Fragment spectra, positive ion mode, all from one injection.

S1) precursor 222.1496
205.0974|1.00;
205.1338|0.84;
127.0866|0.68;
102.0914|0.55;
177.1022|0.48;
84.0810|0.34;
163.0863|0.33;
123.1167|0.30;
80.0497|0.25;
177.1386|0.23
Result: Ion formula probably C13H20NO2+. This scan alone may not settle the call. tR 1.6 min.

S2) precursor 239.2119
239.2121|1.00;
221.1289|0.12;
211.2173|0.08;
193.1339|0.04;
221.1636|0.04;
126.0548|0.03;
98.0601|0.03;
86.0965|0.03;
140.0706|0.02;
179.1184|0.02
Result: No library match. Formula: undetermined. Neutral losses: CO to 211.2173. By mass alone: 98.0601 C5H8NO+, 86.0965 C5H12N+. Often a marker: 86.0965 (leucine or isoleucine immonium); isomers are possible. tR 2.0 min.

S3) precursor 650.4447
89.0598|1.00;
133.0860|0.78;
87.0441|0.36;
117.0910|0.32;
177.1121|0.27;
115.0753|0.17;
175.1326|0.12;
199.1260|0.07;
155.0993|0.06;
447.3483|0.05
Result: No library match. Formula: undetermined. By mass alone: 133.0860 C6H13O3+, 117.0910 C6H13O2+, 115.0753 C6H11O2+, 89.0598 C4H9O2+, 87.0441 C4H7O2+. Often a marker: 133.0860 (polyethylene glycol unit), 89.0598 (polyethylene glycol unit); isomers are possible. tR 5.7 min.

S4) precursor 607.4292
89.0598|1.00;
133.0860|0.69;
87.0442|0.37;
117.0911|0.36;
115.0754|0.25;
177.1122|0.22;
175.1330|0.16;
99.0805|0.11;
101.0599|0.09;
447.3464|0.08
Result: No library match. Formula candidates: C34H59N2O7+ (91% of fragment height). By mass alone: 133.0860 C6H13O3+, 117.0911 C6H13O2+, 115.0754 C6H11O2+, 101.0599 C5H9O2+, 99.0805 C6H11O+, 89.0598 C4H9O2+, 87.0442 C4H7O2+. Often a marker: 133.0860 (polyethylene glycol unit), 89.0598 (polyethylene glycol unit); isomers are possible. tR 5.7 min.

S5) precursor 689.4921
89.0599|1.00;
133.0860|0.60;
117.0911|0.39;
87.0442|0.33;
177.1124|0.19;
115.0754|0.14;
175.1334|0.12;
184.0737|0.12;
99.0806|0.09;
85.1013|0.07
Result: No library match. Formula: undetermined. By mass alone: 133.0860 C6H13O3+, 117.0911 C6H13O2+, 115.0754 C6H11O2+, 99.0806 C6H11O+, 89.0599 C4H9O2+, 87.0442 C4H7O2+, 85.1013 C6H13+. Often a marker: 133.0860 (polyethylene glycol unit), 89.0599 (polyethylene glycol unit); isomers are possible. tR 6.6 min.

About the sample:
Source: Homo sapiens
Instrument: Q Exactive
Extract: methanol-water (1:1)
Material: tooth powder
Clinical group: no disease reported
Method: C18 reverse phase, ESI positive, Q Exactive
Data set: phase2 1000 teeth
